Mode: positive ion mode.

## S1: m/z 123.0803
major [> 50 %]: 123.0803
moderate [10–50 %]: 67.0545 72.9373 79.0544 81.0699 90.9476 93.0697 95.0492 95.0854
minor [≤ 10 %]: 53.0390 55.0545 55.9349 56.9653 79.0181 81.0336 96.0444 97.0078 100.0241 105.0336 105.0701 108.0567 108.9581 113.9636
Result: The ion is C8H11O+. Confidence 1.00. It comes off at 41 s.
Peak assignments: 123.0803: precursor | 108.0567: C7H8O+• | 105.0701: C8H9+ loss of H2O | 95.0854: C7H11+ loss of CO | 95.0492: C6H7O+ loss of C2H4 | 93.0697: C7H9+ loss of CH2O | 81.0699: C6H9+ loss of C2H2O | 81.0336: C5H5O+ loss of C3H6 | 79.0544: C6H7+ loss of C2H4O | 79.0181: C5H3O+ loss of C3H8 | 67.0545: C5H7+ loss of C3H4O | 55.0545: C4H7+ loss of C4H4O | 53.0390: C4H5+ loss of C4H6O

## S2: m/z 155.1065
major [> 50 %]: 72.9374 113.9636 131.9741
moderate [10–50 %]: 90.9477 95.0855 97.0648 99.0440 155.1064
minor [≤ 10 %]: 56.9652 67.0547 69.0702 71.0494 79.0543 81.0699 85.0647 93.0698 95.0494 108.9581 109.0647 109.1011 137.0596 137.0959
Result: Likely formula C9H14O2 ([M+H]+, ion C9H15O2+). Some main peaks are unassigned, so the spectrum may be mixed. It comes off at 34 s.

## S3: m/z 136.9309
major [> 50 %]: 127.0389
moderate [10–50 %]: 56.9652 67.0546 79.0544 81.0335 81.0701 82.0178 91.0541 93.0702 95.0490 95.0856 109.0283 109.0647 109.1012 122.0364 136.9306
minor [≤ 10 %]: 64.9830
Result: Mass differences fit HPO3 to 56.9652. No formula scored well. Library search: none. It comes off at 47 s.

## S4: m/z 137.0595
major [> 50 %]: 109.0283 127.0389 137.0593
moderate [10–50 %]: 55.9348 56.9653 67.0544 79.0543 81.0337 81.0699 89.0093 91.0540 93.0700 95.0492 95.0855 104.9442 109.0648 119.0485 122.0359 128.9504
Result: The ion is C8H9O2+. Confidence 1.00. It comes off at 47 s.
Peak assignments: 137.0593: precursor | 122.0359: C7H6O2+• | 119.0485: C8H7O+ loss of H2O | 109.0648: C7H9O+ loss of CO | 109.0283: C6H5O2+ loss of C2H4 | 95.0492: C6H7O+ loss of C2H2O | 93.0700: C7H9+ loss of CO2 | 91.0540: C7H7+ loss of CH2O2 | 81.0699: C6H9+ loss of C2O2 | 81.0337: C5H5O+ loss of C3H4O | 79.0543: C6H7+ loss of C2H2O2 | 67.0544: C5H7+ loss of C3H2O2

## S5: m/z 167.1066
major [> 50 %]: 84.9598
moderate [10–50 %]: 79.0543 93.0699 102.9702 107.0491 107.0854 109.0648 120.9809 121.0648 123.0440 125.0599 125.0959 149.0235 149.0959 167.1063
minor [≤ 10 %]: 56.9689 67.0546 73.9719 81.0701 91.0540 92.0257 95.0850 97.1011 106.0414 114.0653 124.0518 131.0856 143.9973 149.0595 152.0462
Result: Likely formula C10H14O2 ([M+H]+, ion C10H15O2+). Confidence 0.81. It comes off at 32 s.
Peak assignments: 167.1063: precursor | 149.0959: C10H13O+ loss of H2O | 131.0856: C10H11+ loss of 2 H2O | 125.0959: C8H13O+ loss of C2H2O | 125.0599: C7H9O2+ loss of C3H6 | 123.0440: C7H7O2+ loss of C3H8 | 121.0648: C8H9O+ loss of C2H6O | 109.0648: C7H9O+ loss of C3H6O | 107.0854: C8H11+ loss of C2H4O2 | 107.0491: C7H7O+ loss of C3H8O | 97.1011: C7H13+ loss of C3H2O2 | 95.0850: C7H11+ loss of C3H4O2 | 93.0699: C7H9+ loss of C3H6O2 | 91.0540: C7H7+ loss of C3H8O2 | 81.0701: C6H9+ loss of C4H6O2 | 79.0543: C6H7+ loss of C4H8O2 | 67.0546: C5H7+

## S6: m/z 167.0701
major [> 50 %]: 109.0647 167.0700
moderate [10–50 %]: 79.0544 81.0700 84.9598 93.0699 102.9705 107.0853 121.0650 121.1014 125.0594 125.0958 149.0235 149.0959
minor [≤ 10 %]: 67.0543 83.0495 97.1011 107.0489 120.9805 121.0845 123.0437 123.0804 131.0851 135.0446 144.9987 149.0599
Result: Likely formula C9H10O3 ([M+H]+, ion C9H11O3+). Confidence 0.76. It comes off at 30 s.
Peak assignments: 167.0700: precursor | 149.0599: C9H9O2+ loss of H2O | 135.0446: C8H7O2+ loss of CH4O | 125.0594: C7H9O2+ loss of C2H2O | 123.0804: C8H11O+ loss of CO2 | 123.0437: C7H7O2+ loss of C2H4O | 121.0650: C8H9O+ loss of CH2O2 | 109.0647: C7H9O+ loss of C2H2O2 | 107.0489: C7H7O+ loss of C2H4O2 | 93.0699: C7H9+ loss of C2H2O3 | 83.0495: C5H7O+ loss of C4H4O2 | 81.0700: C6H9+ loss of C3H2O3 | 79.0544: C6H7+ loss of C3H4O3 | 67.0543: C5H7+

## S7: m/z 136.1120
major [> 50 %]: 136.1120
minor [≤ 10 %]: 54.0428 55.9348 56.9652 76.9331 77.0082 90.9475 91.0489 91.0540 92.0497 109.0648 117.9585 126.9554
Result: The ion is C9H14N+. It comes off at 29 s.

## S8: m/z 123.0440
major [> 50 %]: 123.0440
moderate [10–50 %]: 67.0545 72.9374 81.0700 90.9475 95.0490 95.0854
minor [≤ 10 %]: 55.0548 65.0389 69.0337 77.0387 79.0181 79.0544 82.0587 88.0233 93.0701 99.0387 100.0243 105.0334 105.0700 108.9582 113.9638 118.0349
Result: Likely formula C7H6O2 ([M+H]+, ion C7H7O2+). It comes off at 38 s.

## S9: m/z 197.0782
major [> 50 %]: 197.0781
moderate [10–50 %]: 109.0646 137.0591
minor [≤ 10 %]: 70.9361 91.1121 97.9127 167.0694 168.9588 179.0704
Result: Tentative composition C8H14NaO4+. It comes off at 28 s.

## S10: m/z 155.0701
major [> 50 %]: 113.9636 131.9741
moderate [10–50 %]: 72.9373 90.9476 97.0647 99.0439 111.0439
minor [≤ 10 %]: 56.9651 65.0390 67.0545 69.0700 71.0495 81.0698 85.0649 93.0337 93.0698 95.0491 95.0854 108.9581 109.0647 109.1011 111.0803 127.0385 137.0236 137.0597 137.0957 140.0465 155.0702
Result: Likely formula C8H10O3 ([M+H]+, ion C8H11O3+). Some main peaks are unassigned, so the spectrum may be mixed. It comes off at 47 s.

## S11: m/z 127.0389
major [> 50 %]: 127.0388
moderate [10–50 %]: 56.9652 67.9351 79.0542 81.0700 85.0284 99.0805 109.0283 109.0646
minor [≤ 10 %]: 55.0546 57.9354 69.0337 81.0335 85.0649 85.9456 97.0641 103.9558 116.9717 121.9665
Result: The ion is C6H7O3+. It comes off at 48 s.

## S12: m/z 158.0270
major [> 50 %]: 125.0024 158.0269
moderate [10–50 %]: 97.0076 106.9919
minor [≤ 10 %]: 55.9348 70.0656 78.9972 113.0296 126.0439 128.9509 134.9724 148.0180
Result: Tentative composition C6H8NO2S+. This spectrum alone may not be enough to confirm it. Some main peaks are unassigned, so the spectrum may be mixed. It comes off at 36 s.

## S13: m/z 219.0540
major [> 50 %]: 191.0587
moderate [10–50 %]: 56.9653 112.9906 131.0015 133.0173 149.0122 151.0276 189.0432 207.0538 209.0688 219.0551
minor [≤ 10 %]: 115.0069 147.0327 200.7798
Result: Likely calcium adduct ion: CaC7H15O5+. Confidence 0.96. It comes off at 36 s.

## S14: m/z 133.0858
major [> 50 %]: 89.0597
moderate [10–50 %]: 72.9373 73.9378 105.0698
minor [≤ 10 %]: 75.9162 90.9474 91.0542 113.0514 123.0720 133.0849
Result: Likely formula C6H12O3 ([M+H]+, ion C6H13O3+). Confidence 0.86. It comes off at 30 s.
Chance of each structure: Paraldehyde, CC1OC(C)OC(C)O1 as [M+H]+ (0.38) | 9-Crown-3, C1COCCOCCO1 as [M+H]+ (0.12) | Triethylene glycol, OCCOCCOCCO as [M+H-H2O]+ (0.07) | other (0.43)
Peak assignments: 133.0849: precursor | 89.0597: C4H9O2+ loss of C2H4O

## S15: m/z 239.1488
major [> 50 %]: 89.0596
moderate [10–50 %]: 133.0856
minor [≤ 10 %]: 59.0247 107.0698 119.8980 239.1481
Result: [M+H]+ of C10H22O6, probably pentaethylene glycol, OCCOCCOCCOCCOCCO. Likely class: Organooxygen compounds. Confidence 0.89. It comes off at 41 s.
Chance of each structure for C10H22O6 [M+H]+: pentaethylene glycol, OCCOCCOCCOCCOCCO (0.89) | other (0.11)
Peak assignments: 239.1481: precursor | 133.0856: C6H13O3+ from *CCOCCOCCO | 107.0698: C4H11O3+ from *OCCOCCO | 89.0596: C4H9O2+ from *CCOCCO

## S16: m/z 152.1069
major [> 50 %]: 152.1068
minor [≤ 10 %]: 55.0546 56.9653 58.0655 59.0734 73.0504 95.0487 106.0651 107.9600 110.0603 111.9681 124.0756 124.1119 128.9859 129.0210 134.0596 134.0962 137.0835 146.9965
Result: The ion is C9H14NO+. It comes off at 25 s.

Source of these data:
Acquired on: Q Exactive
Study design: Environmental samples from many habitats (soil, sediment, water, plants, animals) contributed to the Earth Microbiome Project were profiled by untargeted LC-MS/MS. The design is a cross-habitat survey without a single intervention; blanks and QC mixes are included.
Run type: blank
Method: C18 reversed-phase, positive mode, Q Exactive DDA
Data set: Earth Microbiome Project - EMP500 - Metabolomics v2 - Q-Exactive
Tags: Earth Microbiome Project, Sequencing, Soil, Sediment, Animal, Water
